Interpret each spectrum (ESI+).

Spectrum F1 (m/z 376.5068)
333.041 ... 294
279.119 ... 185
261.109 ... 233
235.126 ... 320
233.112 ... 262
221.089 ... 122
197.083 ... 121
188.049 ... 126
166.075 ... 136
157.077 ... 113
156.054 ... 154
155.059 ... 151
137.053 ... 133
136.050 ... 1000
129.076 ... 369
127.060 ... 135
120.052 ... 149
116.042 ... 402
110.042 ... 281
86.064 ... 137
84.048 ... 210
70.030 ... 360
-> Reads as inorganic or metal-containing ion. This scan alone may not settle the call. Estimated probability 0.72. Retention 77 s.

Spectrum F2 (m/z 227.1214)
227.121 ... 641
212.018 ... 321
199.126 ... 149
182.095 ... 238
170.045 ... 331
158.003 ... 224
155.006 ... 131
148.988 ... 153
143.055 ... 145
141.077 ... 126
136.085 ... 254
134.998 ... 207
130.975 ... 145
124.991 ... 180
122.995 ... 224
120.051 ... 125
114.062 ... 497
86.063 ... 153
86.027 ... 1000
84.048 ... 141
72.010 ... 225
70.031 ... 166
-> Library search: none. No formula scored well. Losses from the precursor: CO to 199.126. Retention 78 s.

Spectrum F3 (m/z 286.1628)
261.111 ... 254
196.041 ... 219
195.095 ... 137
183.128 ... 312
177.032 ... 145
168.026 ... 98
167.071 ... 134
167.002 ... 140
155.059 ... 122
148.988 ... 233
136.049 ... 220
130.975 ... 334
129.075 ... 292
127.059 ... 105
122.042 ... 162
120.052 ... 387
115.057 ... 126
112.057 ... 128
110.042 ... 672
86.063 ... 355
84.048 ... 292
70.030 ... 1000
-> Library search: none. No formula scored well. Retention 81 s.

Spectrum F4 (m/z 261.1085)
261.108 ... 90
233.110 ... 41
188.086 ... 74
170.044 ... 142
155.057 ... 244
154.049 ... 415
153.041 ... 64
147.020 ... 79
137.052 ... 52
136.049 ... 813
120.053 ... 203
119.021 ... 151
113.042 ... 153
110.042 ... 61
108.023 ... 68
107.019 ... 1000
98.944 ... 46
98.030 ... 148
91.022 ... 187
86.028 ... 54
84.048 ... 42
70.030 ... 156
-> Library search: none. No formula scored well. Losses from the precursor: C3H9NO2 to 170.044. By mass alone: 154.049 C7H8NO3+. Retention 77 s.

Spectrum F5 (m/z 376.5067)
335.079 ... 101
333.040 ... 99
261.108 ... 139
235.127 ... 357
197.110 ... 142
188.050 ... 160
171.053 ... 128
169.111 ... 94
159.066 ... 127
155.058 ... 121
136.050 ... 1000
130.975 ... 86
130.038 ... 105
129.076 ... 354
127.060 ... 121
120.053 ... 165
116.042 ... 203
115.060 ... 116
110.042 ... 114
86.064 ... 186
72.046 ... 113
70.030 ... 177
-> Reads as inorganic or metal-containing ion. This scan alone may not settle the call. Estimated probability 0.70. Retention 83 s.

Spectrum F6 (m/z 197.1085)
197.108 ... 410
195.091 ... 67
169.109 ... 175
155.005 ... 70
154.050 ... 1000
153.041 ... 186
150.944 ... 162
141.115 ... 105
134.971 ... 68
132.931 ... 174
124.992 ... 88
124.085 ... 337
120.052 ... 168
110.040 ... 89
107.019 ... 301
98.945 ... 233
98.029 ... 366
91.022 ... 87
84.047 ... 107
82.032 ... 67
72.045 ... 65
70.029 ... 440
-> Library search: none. No formula scored well. Retention 76 s.

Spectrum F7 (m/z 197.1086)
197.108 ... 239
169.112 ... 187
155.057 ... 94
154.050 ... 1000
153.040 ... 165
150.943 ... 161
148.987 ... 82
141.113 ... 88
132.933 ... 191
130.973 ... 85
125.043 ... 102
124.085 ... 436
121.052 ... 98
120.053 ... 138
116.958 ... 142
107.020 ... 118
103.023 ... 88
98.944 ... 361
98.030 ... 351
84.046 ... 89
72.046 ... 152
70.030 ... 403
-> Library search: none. No formula scored well. Losses from the precursor: CO to 169.112. Retention 73 s.

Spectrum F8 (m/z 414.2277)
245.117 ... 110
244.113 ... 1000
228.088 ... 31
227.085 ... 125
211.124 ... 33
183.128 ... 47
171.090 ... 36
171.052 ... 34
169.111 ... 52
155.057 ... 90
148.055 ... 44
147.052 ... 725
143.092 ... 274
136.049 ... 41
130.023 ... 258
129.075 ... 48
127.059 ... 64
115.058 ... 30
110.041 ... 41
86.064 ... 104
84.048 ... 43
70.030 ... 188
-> Likely magnesium adduct ion: MgC18H36N3O4S+. Estimated probability 0.63. Retention 74 s.

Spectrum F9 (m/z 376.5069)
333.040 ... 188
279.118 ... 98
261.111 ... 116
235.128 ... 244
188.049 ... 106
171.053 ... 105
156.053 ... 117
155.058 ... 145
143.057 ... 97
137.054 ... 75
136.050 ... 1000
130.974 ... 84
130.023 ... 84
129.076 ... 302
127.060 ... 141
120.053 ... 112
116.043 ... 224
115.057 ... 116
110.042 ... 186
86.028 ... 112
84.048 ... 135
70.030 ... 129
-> Reads as inorganic or metal-containing ion. This scan alone may not settle the call. Estimated probability 0.75. Retention 81 s.

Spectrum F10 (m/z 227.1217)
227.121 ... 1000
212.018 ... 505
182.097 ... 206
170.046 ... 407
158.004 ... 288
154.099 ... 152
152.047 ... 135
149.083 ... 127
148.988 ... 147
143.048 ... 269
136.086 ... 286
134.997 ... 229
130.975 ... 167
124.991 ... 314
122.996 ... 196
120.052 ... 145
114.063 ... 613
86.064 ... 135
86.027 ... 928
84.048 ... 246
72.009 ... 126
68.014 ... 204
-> Possibly a dimer of the ion at 114.063. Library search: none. No formula scored well. Retention 82 s.

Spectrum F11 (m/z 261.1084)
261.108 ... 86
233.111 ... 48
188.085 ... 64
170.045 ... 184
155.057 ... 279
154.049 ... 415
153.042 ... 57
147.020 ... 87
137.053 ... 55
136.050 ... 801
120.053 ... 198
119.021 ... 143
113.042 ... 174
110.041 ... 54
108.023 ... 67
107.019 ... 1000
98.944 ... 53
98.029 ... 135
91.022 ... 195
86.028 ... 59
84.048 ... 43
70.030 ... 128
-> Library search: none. No formula scored well. Losses from the precursor: C3H9NO2 to 170.045. By mass alone: 170.045 C7H8NO4+, 154.049 C7H8NO3+. Retention 79 s.

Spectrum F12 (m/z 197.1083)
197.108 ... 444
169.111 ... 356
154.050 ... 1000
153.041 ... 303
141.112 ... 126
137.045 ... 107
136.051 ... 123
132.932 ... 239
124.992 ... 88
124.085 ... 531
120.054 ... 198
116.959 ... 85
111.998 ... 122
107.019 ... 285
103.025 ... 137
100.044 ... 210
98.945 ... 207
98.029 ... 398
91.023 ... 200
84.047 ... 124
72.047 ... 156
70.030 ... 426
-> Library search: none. No formula scored well. Retention 74 s.

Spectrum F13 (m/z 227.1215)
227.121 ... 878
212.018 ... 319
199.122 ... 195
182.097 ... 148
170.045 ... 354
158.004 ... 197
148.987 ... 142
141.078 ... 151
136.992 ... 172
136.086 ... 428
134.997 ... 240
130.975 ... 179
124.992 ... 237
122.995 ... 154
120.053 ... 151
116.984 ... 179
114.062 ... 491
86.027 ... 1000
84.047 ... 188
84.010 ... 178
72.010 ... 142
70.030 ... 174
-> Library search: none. No formula scored well. Retention 79 s.

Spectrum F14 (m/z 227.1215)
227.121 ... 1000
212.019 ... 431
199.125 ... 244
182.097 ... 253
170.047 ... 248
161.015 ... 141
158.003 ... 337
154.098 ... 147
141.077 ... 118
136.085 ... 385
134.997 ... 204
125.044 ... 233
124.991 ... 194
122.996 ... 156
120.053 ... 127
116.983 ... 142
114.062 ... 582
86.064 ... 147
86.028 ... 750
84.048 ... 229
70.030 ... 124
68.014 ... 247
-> Possibly a dimer of the ion at 114.062. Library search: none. No formula scored well. Retention 81 s.

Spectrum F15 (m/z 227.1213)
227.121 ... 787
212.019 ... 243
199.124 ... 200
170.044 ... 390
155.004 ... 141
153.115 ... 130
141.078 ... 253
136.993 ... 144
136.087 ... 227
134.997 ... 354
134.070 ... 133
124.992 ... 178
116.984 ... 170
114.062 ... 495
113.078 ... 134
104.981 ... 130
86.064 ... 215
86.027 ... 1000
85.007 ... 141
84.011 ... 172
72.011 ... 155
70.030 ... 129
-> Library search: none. No formula scored well. Retention 76 s.

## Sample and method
Sample origin: Propionibacterium sp.
Acquired on: impact HD
Preparation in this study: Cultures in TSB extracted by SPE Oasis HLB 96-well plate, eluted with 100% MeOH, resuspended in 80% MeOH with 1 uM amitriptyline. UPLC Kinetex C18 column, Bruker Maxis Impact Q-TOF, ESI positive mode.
Material: culture extract of skin isolate
Extract: SPE HLB, 100% MeOH elution
Setting: human skin isolate
Medium: TSB
Dataset: Human Skin Microbiome Isolates
Repository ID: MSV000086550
